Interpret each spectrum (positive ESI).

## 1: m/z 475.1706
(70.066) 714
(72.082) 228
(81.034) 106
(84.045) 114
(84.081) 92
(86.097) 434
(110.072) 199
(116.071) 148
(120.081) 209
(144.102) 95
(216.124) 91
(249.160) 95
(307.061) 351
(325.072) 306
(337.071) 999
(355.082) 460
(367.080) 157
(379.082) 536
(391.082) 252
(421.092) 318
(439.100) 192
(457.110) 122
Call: Small ions: 144.102 C7H14NO2+, 120.081 C8H10N+, 116.071 C5H10NO2+, 110.072 C5H8N3+, 86.097 C5H12N+, 84.081 C5H10N+, 84.045 C4H6NO+, 81.034 C5H5O+, 72.082 C4H10N+, 70.066 C4H8N+. RT = 7.6 min

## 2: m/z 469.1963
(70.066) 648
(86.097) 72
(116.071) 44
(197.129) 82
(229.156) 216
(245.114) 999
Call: Small ions: 86.097 C5H12N+, 70.066 C4H8N+. RT = 7.6 min

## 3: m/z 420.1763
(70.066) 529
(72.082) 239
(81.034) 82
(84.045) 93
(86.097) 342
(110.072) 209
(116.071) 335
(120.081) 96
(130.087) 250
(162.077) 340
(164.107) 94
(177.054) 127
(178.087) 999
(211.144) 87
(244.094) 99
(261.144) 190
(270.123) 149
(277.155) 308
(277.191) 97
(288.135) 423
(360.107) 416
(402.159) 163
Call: Best ion formula, uncertain: C20H26N3O7+. Confidence 0.78. RT = 7.6 min.
Assigned peaks: m/z 70.066 C4H8N+; m/z 72.082 C4H10N+; m/z 81.034 C5H5O+; m/z 84.045 C4H6NO+; m/z 86.097 C5H12N+; m/z 110.072 C5H8N3+; m/z 116.071 C5H10NO2+; m/z 120.081 C8H10N+; m/z 130.087 C6H12NO2+; m/z 162.077 C6H12NO4+; m/z 164.107 C10H14NO+; m/z 177.054 C8H7N3O2+•; m/z 178.087 C10H12NO2+; m/z 211.144 C11H19N2O2+; m/z 244.094 C9H14N3O5+ (C11H12O2 lost); m/z 270.123 C12H18N2O5+•; m/z 288.135 C15H18N3O3+ (C5H8O4 lost)

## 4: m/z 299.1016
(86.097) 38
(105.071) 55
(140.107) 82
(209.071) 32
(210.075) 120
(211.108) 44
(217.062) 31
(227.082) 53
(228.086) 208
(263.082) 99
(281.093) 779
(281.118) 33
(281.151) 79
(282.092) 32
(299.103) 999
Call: Precursor loses H2O to 281.093, 2 H2O to 263.082. Formula candidates: C16H15N2O4+ 0.72. Top candidate: [M+H]+ of C16H14N2O4. Assuming C16H15N2O4+: main product ions: 281.093 C16H13N2O3+, 263.082 C16H11N2O2+, 227.082 C13H11N2O2+, 217.062 C11H9N2O3+, 209.071 C13H9N2O+, 105.071 C8H9+. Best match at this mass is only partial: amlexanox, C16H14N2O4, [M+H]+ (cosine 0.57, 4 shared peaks). RT = 7.6 min

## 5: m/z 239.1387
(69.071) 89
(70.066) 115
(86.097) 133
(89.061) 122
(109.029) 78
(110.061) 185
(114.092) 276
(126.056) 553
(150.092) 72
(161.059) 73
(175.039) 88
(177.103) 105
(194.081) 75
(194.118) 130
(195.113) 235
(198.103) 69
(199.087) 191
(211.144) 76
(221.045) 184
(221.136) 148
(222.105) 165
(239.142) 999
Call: Precursor loses CO to 211.144, CH3NO to 194.118, C2H7N to 194.081. Formula candidates: C12H19N2O3+ 0.81. Top candidate: [M+H]+ of C12H18N2O3. Assuming C12H19N2O3+: peaks explained: 211.144 C11H19N2O2+, 195.113 C10H15N2O2+, 194.118 C11H16NO2+, 194.081 C10H12NO3+, 177.103 C10H13N2O+, 150.092 C9H12NO+, 126.056 C6H8NO2+, 114.092 C6H12NO+, 110.061 C6H8NO+, 109.029 C6H5O2+, 86.097 C5H12N+, 70.066 C4H8N+, 69.071 C5H9+. RT = 7.6 min

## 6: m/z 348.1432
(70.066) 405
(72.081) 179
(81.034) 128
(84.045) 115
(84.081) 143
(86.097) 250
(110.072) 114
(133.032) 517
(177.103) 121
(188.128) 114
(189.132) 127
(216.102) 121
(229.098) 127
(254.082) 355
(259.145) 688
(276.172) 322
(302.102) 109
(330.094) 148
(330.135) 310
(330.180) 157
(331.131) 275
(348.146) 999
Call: Precursor loses H2O to 330.135, C2H6O to 302.102, C5H8O4 to 216.102. Small ions: 110.072 C5H8N3+, 86.097 C5H12N+, 84.081 C5H10N+, 84.045 C4H6NO+, 81.034 C5H5O+, 72.081 C4H10N+, 70.066 C4H8N+. RT = 7.6 min

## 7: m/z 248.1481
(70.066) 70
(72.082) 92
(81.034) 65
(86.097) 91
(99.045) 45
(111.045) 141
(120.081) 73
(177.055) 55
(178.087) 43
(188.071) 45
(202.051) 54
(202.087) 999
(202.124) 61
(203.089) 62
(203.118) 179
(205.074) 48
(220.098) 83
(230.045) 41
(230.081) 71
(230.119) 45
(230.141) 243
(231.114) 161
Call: Best ion formula, uncertain: C11H22NO5+. Possibly formed in the source. RT = 7.6 min

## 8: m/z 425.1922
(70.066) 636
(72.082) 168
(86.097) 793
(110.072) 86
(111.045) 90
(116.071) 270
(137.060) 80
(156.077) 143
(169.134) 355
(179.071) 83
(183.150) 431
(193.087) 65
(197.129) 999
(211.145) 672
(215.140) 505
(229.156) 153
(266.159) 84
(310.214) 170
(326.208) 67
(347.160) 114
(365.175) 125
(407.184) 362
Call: Best ion formula, uncertain: C20H29N2O8+. Another ion of the same compound would help confirm this. Confidence 0.52. RT = 7.6 min.
Assigned peaks: m/z 70.066 C4H8N+; m/z 72.082 C4H10N+; m/z 86.097 C5H12N+; m/z 111.045 C6H7O2+; m/z 116.071 C5H10NO2+; m/z 137.060 C8H9O2+; m/z 169.134 C9H17N2O+; m/z 179.071 C10H11O3+; m/z 183.150 C10H19N2O+; m/z 193.087 C11H13O3+; m/z 197.129 C10H17N2O2+; m/z 211.145 C11H19N2O2+; m/z 215.140 C10H19N2O3+; m/z 229.156 C11H21N2O3+ (C9H8O5 lost); m/z 347.160 C18H23N2O5+ (C2H6O3 lost); m/z 407.184 C20H27N2O7+ (H2O lost)

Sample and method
Source given for the study: cereal vinegar sediment (food)
Instrument: Q Exactive HF-X
Material: cereal vinegar sediment
Method: positive mode, HSS T3, Q Exactive HF-X
Extract: 80% methanol
Study: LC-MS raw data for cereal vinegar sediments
Keywords: cereal vinegar sediment, LC-MS
